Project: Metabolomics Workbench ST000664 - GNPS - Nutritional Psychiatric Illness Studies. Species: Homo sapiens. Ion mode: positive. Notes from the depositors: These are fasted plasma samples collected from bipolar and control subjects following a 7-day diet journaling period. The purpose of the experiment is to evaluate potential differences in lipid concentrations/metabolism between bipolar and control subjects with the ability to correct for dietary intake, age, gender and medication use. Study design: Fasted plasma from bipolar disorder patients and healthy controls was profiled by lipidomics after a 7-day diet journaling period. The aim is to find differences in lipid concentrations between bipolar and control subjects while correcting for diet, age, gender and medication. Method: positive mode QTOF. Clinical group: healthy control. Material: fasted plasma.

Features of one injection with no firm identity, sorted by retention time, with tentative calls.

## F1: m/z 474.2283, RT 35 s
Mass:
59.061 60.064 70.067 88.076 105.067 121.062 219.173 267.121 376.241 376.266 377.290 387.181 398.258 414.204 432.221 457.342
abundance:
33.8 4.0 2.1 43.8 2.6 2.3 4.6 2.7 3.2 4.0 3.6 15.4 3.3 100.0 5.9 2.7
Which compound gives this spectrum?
Small ions: 88.076 C4H10NO+, 59.061 C2H7N2+. Formula: undetermined. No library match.

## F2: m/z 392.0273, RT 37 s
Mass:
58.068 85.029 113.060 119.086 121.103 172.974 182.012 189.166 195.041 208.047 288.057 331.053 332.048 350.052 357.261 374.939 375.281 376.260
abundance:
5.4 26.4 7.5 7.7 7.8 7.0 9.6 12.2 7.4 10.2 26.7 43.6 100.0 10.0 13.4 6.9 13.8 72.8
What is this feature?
Small ions: 119.086 C9H11+, 85.029 C4H5O2+. Formula: undetermined. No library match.

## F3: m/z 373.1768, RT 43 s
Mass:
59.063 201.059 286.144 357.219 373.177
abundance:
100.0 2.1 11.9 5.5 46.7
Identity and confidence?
Tentative composition C20H25N2O5+. This ion alone may not settle the call. Much of the strong signal is not assigned to this ion.

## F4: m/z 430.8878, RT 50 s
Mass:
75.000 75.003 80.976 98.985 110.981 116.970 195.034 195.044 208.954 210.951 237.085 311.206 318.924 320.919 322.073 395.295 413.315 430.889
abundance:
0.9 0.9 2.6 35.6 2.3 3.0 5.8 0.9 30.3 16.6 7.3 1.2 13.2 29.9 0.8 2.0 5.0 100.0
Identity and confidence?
Reads as inorganic or metal-containing ion. Estimated probability 0.80.

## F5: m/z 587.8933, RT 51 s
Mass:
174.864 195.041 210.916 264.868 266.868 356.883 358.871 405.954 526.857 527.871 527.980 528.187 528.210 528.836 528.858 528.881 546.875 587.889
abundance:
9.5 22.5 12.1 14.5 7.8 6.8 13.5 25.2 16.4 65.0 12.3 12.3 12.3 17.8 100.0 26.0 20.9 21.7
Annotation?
Reads as inorganic or metal-containing ion. Estimated probability 0.65.

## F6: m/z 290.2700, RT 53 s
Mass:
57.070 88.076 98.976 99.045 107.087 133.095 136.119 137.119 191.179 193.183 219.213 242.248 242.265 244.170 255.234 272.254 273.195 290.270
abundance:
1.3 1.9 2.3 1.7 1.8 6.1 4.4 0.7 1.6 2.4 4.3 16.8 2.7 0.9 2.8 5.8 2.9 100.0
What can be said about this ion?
Mass differences fit H2O + NH3 to 255.234. Small ions: 88.076 C4H10NO+, 57.070 C4H9+. Formula: undetermined. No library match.

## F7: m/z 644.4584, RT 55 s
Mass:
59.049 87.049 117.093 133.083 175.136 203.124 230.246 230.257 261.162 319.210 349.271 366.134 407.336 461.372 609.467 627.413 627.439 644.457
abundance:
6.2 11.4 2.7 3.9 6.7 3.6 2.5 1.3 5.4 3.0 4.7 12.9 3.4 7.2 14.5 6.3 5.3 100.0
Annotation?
Small ions: 59.049 C3H7O+. Formula: undetermined. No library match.

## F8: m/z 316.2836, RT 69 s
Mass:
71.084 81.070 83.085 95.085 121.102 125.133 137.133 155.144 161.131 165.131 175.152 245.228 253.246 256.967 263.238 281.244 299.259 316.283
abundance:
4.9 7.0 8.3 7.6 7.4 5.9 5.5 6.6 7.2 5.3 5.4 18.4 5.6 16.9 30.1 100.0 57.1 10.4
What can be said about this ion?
Ion C18H38NO3+, likely [M+NH4]+ of C18H34O3; structure open.

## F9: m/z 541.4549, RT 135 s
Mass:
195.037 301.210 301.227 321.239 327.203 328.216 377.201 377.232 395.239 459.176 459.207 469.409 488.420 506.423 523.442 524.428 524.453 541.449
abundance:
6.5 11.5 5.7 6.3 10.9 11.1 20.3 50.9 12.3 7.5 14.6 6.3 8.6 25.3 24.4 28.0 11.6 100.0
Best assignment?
Mass differences fit NH3 to 524.428. Formula: undetermined. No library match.

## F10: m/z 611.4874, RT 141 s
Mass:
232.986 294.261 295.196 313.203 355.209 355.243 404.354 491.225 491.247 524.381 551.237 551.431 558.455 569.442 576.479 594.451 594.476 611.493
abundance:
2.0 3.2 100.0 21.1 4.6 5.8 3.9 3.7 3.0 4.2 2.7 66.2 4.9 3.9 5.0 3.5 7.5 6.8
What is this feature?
Tentative composition C36H67O7+. This ion alone may not settle the call.

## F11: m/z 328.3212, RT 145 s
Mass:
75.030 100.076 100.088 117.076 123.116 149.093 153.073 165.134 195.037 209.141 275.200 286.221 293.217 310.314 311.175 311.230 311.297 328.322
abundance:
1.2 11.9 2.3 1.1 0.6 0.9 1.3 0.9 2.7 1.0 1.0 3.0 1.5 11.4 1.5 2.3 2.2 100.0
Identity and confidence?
Composition C20H42NO2+; not identified further.

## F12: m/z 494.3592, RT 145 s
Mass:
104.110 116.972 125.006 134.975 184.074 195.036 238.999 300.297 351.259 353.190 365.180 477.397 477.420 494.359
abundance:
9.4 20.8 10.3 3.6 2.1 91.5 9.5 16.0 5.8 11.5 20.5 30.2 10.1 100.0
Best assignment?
Tentative composition C25H53NO6P+.

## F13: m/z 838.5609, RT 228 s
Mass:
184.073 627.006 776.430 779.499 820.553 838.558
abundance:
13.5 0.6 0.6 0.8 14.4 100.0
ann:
[C5H15NO4P+] - - - [C46H79NO9P+ (loss of H2O)] [C46H81NO10P+ precursor]
Annotation?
Ion C46H81NO10P+, likely [M+H]+ of C46H80NO10P; structure open. Estimated probability 0.78.

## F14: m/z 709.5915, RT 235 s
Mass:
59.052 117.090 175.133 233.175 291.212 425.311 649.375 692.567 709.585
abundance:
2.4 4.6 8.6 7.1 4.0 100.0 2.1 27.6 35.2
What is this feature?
Mass differences fit NH3 to 692.567. Candidate ion formulas, none certain: C38H81N2O9+ 0.25; C42H81N2O4S+ 0.11. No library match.

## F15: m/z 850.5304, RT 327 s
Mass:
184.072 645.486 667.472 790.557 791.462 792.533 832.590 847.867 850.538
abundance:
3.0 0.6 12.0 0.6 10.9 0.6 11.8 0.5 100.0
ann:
- - - - [C45H69NaO8P+ (loss of C3H9N)] - - - [C48H78NNaO8P+ precursor]
Identity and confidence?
Ion C48H78NNaO8P+, likely [M+Na]+ of C48H78NO8P; structure open. Estimated probability 0.87.
